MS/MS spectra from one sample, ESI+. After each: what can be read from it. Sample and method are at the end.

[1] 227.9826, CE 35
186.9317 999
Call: Likely inorganic or metal-containing ion. Confidence 0.65. RT 532 s.

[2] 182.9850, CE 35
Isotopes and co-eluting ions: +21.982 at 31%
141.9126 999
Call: Likely inorganic or metal-containing ion. A better scan would help confirm this. Confidence 0.78. RT 542 s.

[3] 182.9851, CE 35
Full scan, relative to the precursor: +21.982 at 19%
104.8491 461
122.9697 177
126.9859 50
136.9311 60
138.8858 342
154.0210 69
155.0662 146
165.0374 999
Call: Likely inorganic or metal-containing ion. A better scan would help confirm this. Confidence 0.78. RT 548 s.

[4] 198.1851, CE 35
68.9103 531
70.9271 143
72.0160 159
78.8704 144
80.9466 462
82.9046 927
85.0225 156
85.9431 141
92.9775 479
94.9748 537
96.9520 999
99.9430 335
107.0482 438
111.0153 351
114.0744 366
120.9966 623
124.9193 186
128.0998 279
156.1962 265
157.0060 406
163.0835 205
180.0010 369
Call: Ion formula probably C12H24NO+. Some main peaks are unassigned, so the spectrum may be mixed. RT 551 s.

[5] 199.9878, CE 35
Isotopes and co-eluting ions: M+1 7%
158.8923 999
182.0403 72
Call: Likely inorganic or metal-containing ion. A better scan would help confirm this. Confidence 0.78. RT 557 s.

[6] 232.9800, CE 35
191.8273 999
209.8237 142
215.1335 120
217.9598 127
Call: Likely inorganic or metal-containing ion. A better scan would help confirm this. Confidence 0.78. RT 563 s.

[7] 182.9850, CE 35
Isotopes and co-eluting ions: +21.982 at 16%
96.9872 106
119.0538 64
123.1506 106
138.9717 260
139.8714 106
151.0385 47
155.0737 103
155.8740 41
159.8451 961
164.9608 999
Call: Likely inorganic or metal-containing ion. Confidence 0.65. RT 573 s.

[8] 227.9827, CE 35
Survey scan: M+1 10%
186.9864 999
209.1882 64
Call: Likely inorganic or metal-containing ion. A better scan would help confirm this. Confidence 0.78. RT 587 s.

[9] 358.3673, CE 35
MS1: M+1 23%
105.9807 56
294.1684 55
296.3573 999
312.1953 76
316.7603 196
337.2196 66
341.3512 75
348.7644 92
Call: Ion formula probably C22H48NO2+. Some main peaks are unassigned, so the spectrum may be mixed. RT 590 s.

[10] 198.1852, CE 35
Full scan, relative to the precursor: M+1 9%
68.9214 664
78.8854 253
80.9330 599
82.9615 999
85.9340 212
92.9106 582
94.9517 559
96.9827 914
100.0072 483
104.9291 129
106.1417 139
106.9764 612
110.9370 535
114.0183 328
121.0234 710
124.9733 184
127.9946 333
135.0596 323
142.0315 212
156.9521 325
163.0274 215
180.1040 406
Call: Ion formula probably C12H24NO+. Some main peaks are unassigned, so the spectrum may be mixed. RT 596 s.

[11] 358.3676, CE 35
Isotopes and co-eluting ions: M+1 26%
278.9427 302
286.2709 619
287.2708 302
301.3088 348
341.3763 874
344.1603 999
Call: Ion formula probably C22H48NO2+. Some main peaks are unassigned, so the spectrum may be mixed. RT 629 s.

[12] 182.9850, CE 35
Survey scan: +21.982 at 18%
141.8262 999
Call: Likely inorganic or metal-containing ion. A better scan would help confirm this. Confidence 0.78. RT 635 s.

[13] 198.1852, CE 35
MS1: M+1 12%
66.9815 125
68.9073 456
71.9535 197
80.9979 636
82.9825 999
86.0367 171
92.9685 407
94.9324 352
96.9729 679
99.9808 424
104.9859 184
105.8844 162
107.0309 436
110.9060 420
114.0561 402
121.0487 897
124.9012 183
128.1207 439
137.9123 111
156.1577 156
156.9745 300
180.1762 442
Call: Ion formula probably C12H24NO+. Some main peaks are unassigned, so the spectrum may be mixed. RT 648 s.

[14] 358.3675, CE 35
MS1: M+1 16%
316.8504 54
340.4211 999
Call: Ion formula probably C22H48NO2+. Some main peaks are unassigned, so the spectrum may be mixed. RT 658 s.

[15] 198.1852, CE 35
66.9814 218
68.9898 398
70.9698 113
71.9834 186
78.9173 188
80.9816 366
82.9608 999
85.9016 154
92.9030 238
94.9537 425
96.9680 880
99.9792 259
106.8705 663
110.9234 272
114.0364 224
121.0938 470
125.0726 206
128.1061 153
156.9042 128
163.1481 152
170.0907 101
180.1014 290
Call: Ion formula probably C12H24NO+. Some main peaks are unassigned, so the spectrum may be mixed. RT 690 s.

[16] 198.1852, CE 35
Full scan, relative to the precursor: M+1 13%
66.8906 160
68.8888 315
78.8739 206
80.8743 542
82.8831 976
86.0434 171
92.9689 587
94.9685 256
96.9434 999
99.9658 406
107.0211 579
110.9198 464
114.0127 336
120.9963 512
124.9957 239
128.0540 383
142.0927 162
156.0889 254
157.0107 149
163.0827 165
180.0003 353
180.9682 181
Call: Ion formula probably C12H24NO+. Some main peaks are unassigned, so the spectrum may be mixed. RT 725 s.

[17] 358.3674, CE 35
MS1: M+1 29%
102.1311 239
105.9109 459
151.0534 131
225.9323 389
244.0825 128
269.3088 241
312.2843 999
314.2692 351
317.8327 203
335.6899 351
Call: Ion formula probably C22H48NO2+. Some main peaks are unassigned, so the spectrum may be mixed. RT 729 s.

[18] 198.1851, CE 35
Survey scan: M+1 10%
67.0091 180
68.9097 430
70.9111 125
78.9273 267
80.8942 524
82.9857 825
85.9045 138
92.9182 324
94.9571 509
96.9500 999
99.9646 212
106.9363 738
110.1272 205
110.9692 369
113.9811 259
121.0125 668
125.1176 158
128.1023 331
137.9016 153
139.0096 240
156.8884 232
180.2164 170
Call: Ion formula probably C12H24NO+. Some main peaks are unassigned, so the spectrum may be mixed. RT 748 s.

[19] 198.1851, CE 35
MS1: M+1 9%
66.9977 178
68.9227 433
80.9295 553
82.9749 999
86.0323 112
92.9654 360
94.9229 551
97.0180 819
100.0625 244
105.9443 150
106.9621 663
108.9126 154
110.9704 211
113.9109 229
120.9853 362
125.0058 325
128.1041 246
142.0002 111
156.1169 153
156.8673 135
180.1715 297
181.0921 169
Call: Ion formula probably C12H24NO+. Some main peaks are unassigned, so the spectrum may be mixed. RT 780 s.

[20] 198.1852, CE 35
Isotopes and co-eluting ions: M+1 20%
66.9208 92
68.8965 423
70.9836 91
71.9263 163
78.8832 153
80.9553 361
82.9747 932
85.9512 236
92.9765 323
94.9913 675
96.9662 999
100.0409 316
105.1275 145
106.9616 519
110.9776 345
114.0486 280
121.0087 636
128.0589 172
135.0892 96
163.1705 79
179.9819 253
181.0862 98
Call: Ion formula probably C12H24NO+. Some main peaks are unassigned, so the spectrum may be mixed. RT 813 s.

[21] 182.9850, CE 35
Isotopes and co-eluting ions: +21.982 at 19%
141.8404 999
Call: Likely inorganic or metal-containing ion. Confidence 0.65. RT 823 s.

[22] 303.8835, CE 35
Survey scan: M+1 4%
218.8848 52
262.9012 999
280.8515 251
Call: Likely inorganic or metal-containing ion. Confidence 0.65. RT 825 s.

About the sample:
Instrument: LTQ-FT (Thermo Fisher Scientific)
Sample: blank or medium control
Dataset: LC-MS analysis of parsley
